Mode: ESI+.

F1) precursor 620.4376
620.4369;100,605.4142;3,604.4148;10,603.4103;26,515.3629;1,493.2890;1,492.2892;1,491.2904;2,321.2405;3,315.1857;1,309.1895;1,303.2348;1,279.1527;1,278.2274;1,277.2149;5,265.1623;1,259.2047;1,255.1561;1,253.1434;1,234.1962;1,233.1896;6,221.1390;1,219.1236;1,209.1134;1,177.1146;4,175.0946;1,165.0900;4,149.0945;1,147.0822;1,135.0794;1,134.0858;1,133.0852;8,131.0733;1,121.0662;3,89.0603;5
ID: Tentatively Igepal CA, CC(C)(C)CC(C)(C)c1ccc(OCCOCCOCCOCCOCCOCCOCCOCCOCCO)cc1 (C32H58O10, [M+NH4]+). Class: Benzene and substituted derivatives. Estimated probability 0.59. Elutes at 10.2 min.
Assigned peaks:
- m/z 89.0603 C4H9O2+
- m/z 165.0900 C10H13O2+
- m/z 221.1390 C10H21O5+
- m/z 259.2047 C18H27O+
- m/z 277.2149 C18H29O2+
- m/z 321.2405 C20H33O3+
- m/z 603.4103 C32H59O10+
- m/z 620.4369 precursor
Ranked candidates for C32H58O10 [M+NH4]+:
- Igepal CA, CC(C)(C)CC(C)(C)c1ccc(OCCOCCOCCOCCOCCOCCOCCOCCOCCO)cc1 (59%)
- CCCCCCCCc1ccc(OCCOCCOCCOCCOCCOCCOCCOCCOCCO)cc1 (13%)
- not listed (28%)

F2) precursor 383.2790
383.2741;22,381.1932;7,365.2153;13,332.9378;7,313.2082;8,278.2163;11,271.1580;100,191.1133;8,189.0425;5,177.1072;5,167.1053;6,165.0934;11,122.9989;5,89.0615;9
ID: Composition C22H39O5+; not identified further. This scan alone may not settle the call. Much of the strong signal is not assigned to this ion. Elutes at 10.2 min.

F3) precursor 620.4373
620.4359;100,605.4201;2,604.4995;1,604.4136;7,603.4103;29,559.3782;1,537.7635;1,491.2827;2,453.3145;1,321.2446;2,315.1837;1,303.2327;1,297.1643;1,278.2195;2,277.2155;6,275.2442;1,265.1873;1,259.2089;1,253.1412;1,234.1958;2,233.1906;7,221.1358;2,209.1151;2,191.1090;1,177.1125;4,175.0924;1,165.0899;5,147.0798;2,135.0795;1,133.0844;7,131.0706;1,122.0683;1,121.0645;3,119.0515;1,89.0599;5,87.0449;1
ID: Tentatively Igepal CA, CC(C)(C)CC(C)(C)c1ccc(OCCOCCOCCOCCOCCOCCOCCOCCOCCO)cc1 (C32H58O10, [M+NH4]+). Class: Benzene and substituted derivatives. Estimated probability 0.59. Elutes at 10.2 min.
Assigned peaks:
- m/z 89.0599 C4H9O2+
- m/z 121.0645 C8H9O+
- m/z 135.0795 C9H11O+
- m/z 147.0798 C10H11O+
- m/z 165.0899 C10H13O2+
- m/z 209.1151 C12H17O3+
- m/z 221.1358 C10H21O5+
- m/z 277.2155 C18H29O2+
- m/z 491.2827 C24H43O10+
- m/z 603.4103 C32H59O10+
- m/z 620.4359 precursor
Ranked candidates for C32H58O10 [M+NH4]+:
- Igepal CA, CC(C)(C)CC(C)(C)c1ccc(OCCOCCOCCOCCOCCOCCOCCOCCOCCO)cc1 (59%)
- CCCCCCCCc1ccc(OCCOCCOCCOCCOCCOCCOCCOCCOCCO)cc1 (13%)
- not listed (28%)

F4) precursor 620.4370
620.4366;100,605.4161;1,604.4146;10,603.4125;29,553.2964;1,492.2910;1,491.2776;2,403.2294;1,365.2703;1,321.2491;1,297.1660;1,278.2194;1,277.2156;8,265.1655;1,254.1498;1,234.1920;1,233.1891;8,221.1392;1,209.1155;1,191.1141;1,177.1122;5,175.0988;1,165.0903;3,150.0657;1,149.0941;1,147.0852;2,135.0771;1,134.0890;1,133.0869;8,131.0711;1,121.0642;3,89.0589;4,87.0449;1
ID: Tentatively Igepal CA, CC(C)(C)CC(C)(C)c1ccc(OCCOCCOCCOCCOCCOCCOCCOCCOCCO)cc1 (C32H58O10, [M+NH4]+). Class: Benzene and substituted derivatives. Estimated probability 0.59. Elutes at 10.2 min.
Assigned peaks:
- m/z 89.0589 C4H9O2+
- m/z 121.0642 C8H9O+
- m/z 165.0903 C10H13O2+
- m/z 277.2156 C18H29O2+
- m/z 603.4125 C32H59O10+
- m/z 620.4366 precursor
Ranked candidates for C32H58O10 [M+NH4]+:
- Igepal CA, CC(C)(C)CC(C)(C)c1ccc(OCCOCCOCCOCCOCCOCCOCCOCCOCCO)cc1 (59%)
- CCCCCCCCc1ccc(OCCOCCOCCOCCOCCOCCOCCOCCOCCO)cc1 (13%)
- not listed (28%)

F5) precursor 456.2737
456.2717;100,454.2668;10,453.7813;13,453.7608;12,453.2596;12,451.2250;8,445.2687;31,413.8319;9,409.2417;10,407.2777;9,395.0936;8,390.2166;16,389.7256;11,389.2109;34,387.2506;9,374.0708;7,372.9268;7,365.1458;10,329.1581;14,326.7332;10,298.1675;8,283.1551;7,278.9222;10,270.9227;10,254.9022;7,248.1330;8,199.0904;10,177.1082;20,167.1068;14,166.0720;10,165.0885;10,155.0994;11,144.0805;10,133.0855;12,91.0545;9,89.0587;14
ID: Small ions: 144.0805 C10H10N+, 91.0545 C7H7+, 89.0587 C4H9O2+. Commonly read as 91.0545 (benzyl or tropylium), 89.0587 (polyethylene glycol unit), though other structures fit. Elutes at 10.3 min.

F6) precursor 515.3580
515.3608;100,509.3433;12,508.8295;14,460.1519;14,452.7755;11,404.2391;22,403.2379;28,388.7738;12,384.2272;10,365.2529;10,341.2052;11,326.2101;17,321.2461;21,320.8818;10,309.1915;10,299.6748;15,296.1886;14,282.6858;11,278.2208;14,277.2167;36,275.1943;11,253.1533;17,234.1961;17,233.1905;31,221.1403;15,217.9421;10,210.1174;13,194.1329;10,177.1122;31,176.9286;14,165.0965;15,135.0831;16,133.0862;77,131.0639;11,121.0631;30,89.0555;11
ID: Tentative composition C28H51O8+. Elutes at 10.3 min.

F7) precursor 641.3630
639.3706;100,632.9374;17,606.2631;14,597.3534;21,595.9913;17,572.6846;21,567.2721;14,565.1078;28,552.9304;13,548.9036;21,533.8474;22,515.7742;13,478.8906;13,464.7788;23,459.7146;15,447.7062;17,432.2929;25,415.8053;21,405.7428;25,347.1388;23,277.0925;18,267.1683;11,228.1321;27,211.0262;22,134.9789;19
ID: Tentative composition C32H58KO10+. This ion alone may not settle the call. Elutes at 10.3 min.

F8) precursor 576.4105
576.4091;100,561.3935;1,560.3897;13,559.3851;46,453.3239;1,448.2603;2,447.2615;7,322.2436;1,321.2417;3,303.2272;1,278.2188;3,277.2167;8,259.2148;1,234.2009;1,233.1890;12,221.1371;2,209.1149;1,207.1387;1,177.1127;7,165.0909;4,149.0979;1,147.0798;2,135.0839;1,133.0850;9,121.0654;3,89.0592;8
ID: [M+NH4]+ of C30H54O9, probably Anapoe-X-114, CC(C)(C)CC(C)(C)c1ccc(OCCOCCOCCOCCOCCOCCOCCOCCO)cc1. Class: Benzene and substituted derivatives. Estimated probability 0.74. Elutes at 10.3 min.
Assigned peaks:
- m/z 89.0592 C4H9O2+
- m/z 121.0654 C8H9O+
- m/z 165.0909 C10H13O2+
- m/z 221.1371 C10H21O5+
- m/z 277.2167 C18H29O2+
- m/z 447.2615 C22H39O9+
- m/z 559.3851 C30H55O9+
- m/z 576.4091 precursor
Ranked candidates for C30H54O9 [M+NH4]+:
- Anapoe-X-114, CC(C)(C)CC(C)(C)c1ccc(OCCOCCOCCOCCOCCOCCOCCOCCO)cc1 (74%)
- CCCCCCCCc1ccc(OCCOCCOCCOCCOCCOCCOCCOCCO)cc1 (4%)
- not listed (22%)

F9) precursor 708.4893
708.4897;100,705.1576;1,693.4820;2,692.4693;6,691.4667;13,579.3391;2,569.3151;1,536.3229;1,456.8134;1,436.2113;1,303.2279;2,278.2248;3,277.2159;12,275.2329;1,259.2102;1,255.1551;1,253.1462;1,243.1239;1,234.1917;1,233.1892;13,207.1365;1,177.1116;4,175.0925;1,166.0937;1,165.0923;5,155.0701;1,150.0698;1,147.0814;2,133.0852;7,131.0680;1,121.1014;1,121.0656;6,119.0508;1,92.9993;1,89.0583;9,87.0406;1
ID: C36H70NO12+; most likely C36H66O12 as [M+NH4]+. No structure assigned. Estimated probability 0.88. Elutes at 10.3 min.
Assigned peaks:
- m/z 89.0583 C4H9O2+
- m/z 121.0656 C8H9O+
- m/z 121.1014 C9H13+
- m/z 147.0814 C10H11O+
- m/z 155.0701 C8H11O3+
- m/z 207.1365 C13H19O2+
- m/z 277.2159 C18H29O2+
- m/z 303.2279 C20H31O2+
- m/z 579.3391 C28H51O12+
- m/z 691.4667 C36H67O12+
- m/z 708.4897 precursor
Ranked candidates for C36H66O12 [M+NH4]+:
- CCCCCCCCc1ccc(OCCOCCOCCOCCOCCOCCOCCOCCOCCOCCOCCO)cc1 (12%)
- Octoxynol-11, CC(C)(C)CC(C)(C)c1ccc(OCCOCCOCCOCCOCCOCCOCCOCCOCCOCCOCCO)cc1 (12%)
- not listed (76%)

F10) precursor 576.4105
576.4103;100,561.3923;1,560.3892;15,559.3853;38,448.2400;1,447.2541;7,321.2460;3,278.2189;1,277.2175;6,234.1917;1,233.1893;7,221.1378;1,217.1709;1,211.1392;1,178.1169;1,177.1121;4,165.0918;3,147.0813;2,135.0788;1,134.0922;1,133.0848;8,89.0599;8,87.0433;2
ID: [M+NH4]+ of C30H54O9, probably Anapoe-X-114, CC(C)(C)CC(C)(C)c1ccc(OCCOCCOCCOCCOCCOCCOCCOCCO)cc1. Class: Benzene and substituted derivatives. Estimated probability 0.74. Elutes at 10.4 min.
Assigned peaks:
- m/z 89.0599 C4H9O2+
- m/z 147.0813 C10H11O+
- m/z 165.0918 C10H13O2+
- m/z 277.2175 C18H29O2+
- m/z 447.2541 C22H39O9+
- m/z 559.3853 C30H55O9+
- m/z 576.4103 precursor
Ranked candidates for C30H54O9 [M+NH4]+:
- Anapoe-X-114, CC(C)(C)CC(C)(C)c1ccc(OCCOCCOCCOCCOCCOCCOCCOCCO)cc1 (74%)
- CCCCCCCCc1ccc(OCCOCCOCCOCCOCCOCCOCCOCCO)cc1 (4%)
- not listed (22%)

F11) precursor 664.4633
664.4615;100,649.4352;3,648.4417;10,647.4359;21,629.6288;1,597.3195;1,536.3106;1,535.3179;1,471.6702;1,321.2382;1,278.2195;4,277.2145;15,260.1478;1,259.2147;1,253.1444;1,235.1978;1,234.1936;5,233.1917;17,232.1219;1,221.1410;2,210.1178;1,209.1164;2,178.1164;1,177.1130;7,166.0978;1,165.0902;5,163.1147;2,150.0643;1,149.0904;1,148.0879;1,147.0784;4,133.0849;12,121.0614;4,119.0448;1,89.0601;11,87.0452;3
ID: Tentatively Oxtoxynol-10, CC(C)(C)CC(C)(C)c1ccc(OCCOCCOCCOCCOCCOCCOCCOCCOCCOCCO)cc1 (C34H62O11, [M+NH4]+). Class: Benzene and substituted derivatives. Estimated probability 0.59. Elutes at 10.4 min.
Assigned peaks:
- m/z 87.0452 C4H7O2+
- m/z 89.0601 C4H9O2+
- m/z 147.0784 C10H11O+
- m/z 165.0902 C10H13O2+
- m/z 209.1164 C12H17O3+
- m/z 253.1444 C14H21O4+
- m/z 260.1478 C12H22NO5+
- m/z 277.2145 C18H29O2+
- m/z 321.2382 C20H33O3+
- m/z 647.4359 C34H63O11+
- m/z 664.4615 precursor
Ranked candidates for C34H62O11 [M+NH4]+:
- Oxtoxynol-10, CC(C)(C)CC(C)(C)c1ccc(OCCOCCOCCOCCOCCOCCOCCOCCOCCOCCO)cc1 (59%)
- CCCCCCCCc1ccc(OCCOCCOCCOCCOCCOCCOCCOCCOCCOCCO)cc1 (10%)
- CCCCCC(C)(C)c1ccc(OCCOCCOCCOCCOCCOCCOCCOCCOCCOCCO)cc1 (4%)
- not listed (27%)

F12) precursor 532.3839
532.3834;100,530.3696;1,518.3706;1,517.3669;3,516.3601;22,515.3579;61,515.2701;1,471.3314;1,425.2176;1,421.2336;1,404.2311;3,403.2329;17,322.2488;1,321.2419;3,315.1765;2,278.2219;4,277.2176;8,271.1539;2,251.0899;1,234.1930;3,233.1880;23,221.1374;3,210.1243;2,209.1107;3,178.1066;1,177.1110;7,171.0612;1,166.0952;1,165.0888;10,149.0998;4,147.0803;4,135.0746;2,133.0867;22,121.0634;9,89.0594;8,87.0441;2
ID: [M+NH4]+ of C28H50O8, probably CC(C)(C)CC(C)(C)c1ccc(OCCOCCOCCOCCOCCOCCOCCO)cc1. Class: Benzene and substituted derivatives. Estimated probability 0.75. Elutes at 10.4 min.
Assigned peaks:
- m/z 121.0634 C8H9O+
- m/z 147.0803 C10H11O+
- m/z 165.0888 C10H13O2+
- m/z 277.2176 C18H29O2+
- m/z 403.2329 C20H35O8+
- m/z 515.3579 C28H51O8+
- m/z 532.3834 precursor
Ranked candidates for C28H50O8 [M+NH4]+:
- CC(C)(C)CC(C)(C)c1ccc(OCCOCCOCCOCCOCCOCCOCCO)cc1 (75%)
- CCCCCC(C)(C)c1ccc(OCCOCCOCCOCCOCCOCCOCCO)cc1 (4%)
- not listed (21%)

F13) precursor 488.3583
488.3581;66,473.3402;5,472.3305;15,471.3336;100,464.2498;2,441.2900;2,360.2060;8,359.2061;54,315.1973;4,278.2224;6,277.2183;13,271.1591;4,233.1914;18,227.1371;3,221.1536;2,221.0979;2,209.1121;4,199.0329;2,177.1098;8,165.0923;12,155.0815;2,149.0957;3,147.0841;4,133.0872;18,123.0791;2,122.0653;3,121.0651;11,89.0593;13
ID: [M+NH4]+ of C26H46O7, probably CC(C)(C)CC(C)(C)c1ccc(OCCOCCOCCOCCOCCOCCO)cc1. Class: Benzene and substituted derivatives. Estimated probability 0.75. Elutes at 10.4 min.
Assigned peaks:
- m/z 121.0651 C8H9O+
- m/z 359.2061 C18H31O7+
- m/z 471.3336 C26H47O7+
- m/z 488.3581 precursor
Ranked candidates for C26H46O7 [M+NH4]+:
- CC(C)(C)CC(C)(C)c1ccc(OCCOCCOCCOCCOCCOCCO)cc1 (75%)
- not listed (25%)

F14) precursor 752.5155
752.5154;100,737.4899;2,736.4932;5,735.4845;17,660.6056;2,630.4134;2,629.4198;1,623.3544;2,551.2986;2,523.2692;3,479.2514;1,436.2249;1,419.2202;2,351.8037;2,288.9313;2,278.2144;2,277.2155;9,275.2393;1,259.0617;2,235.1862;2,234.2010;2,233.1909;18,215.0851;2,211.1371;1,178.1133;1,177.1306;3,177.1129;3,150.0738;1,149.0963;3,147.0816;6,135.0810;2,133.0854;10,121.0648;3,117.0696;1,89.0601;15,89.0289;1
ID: Tentative composition C38H74NO13+. Estimated probability 0.81. Elutes at 10.4 min.
Assigned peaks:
- m/z 89.0601 C4H9O2+
- m/z 117.0696 C9H9+
- m/z 121.0648 C8H9O+
- m/z 135.0810 C9H11O+
- m/z 149.0963 C10H13O+
- m/z 215.0851 C17H11+
- m/z 277.2155 C18H29O2+
- m/z 479.2514 C22H39O11+
- m/z 523.2692 C24H43O12+
- m/z 735.4845 C38H71O13+
- m/z 752.5154 precursor
Ranked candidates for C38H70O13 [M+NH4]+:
- CCCCCCCCc1ccc(OCCOCCOCCOCCOCCOCCOCCOCCOCCOCCOCCOCCO)cc1 (14%)
- CC(C)(C)CC(C)(C)c1ccc(OCCOCCOCCOCCOCCOCCOCCOCCOCCOCCOCCOCCO)cc1 (7%)
- CC(C)(C)c1ccc(OCCOCCOCCOCCOCCOCCOCCOCCOCCOCCOCCOCCO)c(C(C)(C)C)c1 (4%)
- not listed (75%)

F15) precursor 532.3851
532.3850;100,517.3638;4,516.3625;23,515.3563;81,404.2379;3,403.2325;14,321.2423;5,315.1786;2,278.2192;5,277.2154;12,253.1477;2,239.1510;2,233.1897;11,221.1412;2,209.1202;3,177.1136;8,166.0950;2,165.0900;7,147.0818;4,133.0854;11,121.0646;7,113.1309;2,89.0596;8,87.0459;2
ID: [M+NH4]+ of C28H50O8, probably CC(C)(C)CC(C)(C)c1ccc(OCCOCCOCCOCCOCCOCCOCCO)cc1. Class: Benzene and substituted derivatives. Estimated probability 0.76. Elutes at 10.4 min.
Assigned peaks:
- m/z 121.0646 C8H9O+
- m/z 165.0900 C10H13O2+
- m/z 277.2154 C18H29O2+
- m/z 403.2325 C20H35O8+
- m/z 515.3563 C28H51O8+
Ranked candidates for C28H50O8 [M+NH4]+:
- CC(C)(C)CC(C)(C)c1ccc(OCCOCCOCCOCCOCCOCCOCCO)cc1 (76%)
- CCCCCC(C)(C)c1ccc(OCCOCCOCCOCCOCCOCCOCCO)cc1 (4%)
- not listed (20%)

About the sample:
Organism: Citrus sinensis
MS platform: maXis 4G
Extract: ethanol (100%)
Material: leaf
Title: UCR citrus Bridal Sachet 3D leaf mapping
Tags: citrus, orange, HLB, greening, leaf
